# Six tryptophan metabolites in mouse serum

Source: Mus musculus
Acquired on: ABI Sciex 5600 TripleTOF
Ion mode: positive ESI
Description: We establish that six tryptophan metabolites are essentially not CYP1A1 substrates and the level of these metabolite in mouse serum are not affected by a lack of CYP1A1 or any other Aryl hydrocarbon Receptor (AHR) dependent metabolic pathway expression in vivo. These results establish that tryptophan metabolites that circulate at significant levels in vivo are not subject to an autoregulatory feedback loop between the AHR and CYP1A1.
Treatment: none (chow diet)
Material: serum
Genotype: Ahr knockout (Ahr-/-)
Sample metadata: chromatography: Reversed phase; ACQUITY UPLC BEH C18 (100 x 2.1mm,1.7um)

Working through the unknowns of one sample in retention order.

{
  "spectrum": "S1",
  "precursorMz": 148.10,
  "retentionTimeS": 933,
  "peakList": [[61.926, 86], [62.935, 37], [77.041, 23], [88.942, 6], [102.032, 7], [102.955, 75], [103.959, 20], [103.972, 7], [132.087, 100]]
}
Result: Reads as inorganic or metal-containing ion. This scan alone may not settle the call.

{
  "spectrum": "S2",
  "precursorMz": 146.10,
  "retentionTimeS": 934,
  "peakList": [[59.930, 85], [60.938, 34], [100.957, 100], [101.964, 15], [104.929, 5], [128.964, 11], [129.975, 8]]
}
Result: Reads as inorganic or metal-containing ion.

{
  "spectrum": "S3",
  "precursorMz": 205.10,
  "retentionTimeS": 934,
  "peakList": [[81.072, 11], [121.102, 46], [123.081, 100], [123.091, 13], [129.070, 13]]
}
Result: Small ions: 129.070 C10H9+.

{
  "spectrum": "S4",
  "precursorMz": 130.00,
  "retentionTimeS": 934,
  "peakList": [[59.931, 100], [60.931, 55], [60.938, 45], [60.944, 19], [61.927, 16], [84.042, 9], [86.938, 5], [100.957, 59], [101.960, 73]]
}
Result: Reads as inorganic or metal-containing ion.

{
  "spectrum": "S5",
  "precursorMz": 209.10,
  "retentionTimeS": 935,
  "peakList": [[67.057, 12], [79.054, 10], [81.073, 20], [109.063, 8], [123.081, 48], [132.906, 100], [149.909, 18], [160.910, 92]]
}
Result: Reads as inorganic or metal-containing ion. This scan alone may not settle the call.

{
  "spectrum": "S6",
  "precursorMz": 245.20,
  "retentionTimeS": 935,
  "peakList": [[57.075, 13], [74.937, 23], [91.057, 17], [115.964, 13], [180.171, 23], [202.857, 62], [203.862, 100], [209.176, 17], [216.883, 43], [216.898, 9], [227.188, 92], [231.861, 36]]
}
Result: Reads as inorganic or metal-containing ion. This scan alone may not settle the call.

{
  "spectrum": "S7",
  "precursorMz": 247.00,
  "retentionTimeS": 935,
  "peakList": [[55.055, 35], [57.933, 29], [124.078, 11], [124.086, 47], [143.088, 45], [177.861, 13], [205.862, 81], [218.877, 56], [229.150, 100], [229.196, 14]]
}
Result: Reads as inorganic or metal-containing ion. This scan alone may not settle the call.

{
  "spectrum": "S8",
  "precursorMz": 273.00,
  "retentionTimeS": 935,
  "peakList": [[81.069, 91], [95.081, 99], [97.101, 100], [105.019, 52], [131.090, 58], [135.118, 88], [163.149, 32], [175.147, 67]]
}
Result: Reads as inorganic or metal-containing ion. This scan alone may not settle the call.

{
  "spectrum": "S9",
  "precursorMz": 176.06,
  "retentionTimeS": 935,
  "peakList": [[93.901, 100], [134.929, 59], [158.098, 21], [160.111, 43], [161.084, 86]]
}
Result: Reads as inorganic or metal-containing ion. This scan alone may not settle the call.

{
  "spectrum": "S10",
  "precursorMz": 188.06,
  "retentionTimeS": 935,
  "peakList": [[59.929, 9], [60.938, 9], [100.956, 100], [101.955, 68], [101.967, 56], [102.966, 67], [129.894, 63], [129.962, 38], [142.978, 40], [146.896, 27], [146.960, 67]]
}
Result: Reads as inorganic or metal-containing ion.

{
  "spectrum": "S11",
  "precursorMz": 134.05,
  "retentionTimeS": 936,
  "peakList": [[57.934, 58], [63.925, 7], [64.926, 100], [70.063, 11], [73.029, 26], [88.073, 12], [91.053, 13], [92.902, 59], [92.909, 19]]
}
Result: Reads as inorganic or metal-containing ion. This scan alone may not settle the call.

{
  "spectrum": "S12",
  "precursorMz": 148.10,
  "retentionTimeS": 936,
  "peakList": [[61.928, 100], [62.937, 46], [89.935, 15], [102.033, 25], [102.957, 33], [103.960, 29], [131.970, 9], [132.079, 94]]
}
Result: Reads as inorganic or metal-containing ion.

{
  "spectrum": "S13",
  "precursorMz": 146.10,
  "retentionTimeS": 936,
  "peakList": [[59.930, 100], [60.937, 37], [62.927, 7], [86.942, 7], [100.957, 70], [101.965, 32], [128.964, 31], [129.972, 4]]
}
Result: Reads as inorganic or metal-containing ion.

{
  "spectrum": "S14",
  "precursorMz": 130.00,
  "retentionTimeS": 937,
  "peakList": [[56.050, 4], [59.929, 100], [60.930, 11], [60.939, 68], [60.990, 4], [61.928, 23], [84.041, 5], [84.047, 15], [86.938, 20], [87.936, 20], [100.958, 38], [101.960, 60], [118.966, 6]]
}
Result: Reads as inorganic or metal-containing ion.

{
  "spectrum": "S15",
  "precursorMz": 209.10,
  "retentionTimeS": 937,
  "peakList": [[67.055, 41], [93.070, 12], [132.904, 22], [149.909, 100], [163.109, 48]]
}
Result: Reads as inorganic or metal-containing ion. This scan alone may not settle the call.

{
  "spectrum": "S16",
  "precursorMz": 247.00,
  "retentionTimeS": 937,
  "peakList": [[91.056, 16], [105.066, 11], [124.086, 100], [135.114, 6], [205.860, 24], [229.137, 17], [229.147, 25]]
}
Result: Reads as inorganic or metal-containing ion. This scan alone may not settle the call.

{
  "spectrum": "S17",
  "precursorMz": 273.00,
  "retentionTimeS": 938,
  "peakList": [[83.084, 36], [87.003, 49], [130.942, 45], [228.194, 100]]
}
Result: Reads as inorganic or metal-containing ion. This scan alone may not settle the call.

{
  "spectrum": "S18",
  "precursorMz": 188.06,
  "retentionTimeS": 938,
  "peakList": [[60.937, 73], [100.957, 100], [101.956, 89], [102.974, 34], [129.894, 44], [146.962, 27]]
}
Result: Reads as inorganic or metal-containing ion. This scan alone may not settle the call.

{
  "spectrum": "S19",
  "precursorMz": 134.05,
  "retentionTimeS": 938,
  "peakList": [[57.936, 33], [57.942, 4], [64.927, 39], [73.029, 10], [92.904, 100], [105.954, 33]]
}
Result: Reads as inorganic or metal-containing ion.

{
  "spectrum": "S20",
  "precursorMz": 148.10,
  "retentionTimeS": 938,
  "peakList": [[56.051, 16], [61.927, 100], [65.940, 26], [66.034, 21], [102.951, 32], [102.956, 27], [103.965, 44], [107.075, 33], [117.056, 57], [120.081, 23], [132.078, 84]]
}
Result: Reads as inorganic or metal-containing ion.

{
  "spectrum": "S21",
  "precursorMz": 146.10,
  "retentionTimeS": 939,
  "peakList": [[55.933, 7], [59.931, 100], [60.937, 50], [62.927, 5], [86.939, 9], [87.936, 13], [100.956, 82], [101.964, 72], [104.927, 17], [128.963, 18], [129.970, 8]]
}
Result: Reads as inorganic or metal-containing ion.

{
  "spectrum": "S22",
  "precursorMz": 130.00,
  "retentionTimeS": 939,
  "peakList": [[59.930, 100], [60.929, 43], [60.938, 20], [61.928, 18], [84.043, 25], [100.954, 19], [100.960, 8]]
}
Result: Reads as inorganic or metal-containing ion.
